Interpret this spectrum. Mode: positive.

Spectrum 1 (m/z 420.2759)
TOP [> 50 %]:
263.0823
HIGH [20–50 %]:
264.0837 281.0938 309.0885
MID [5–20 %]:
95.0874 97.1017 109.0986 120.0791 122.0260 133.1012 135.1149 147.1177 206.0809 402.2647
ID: Losses from the precursor: H2O to 402.2647. Fragments with one fitting formula: 133.1012 C10H13+, 97.1017 C7H13+. tR 341 s.

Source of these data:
Source: Mus musculus
Acquired on: maXis
Preparation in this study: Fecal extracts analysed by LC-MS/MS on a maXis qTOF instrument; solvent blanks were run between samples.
This injection: method: maXis qTOF, LC-MS/MS; material: feces; time: 24 hours; treatment: antibiotics (ampicillin, vancomycin, neomycin, metronidazole) and bile acid gavage
Title: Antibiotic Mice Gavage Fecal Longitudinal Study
Tags: Bile Acids, Gavage Mice, Fecal Longitudinal
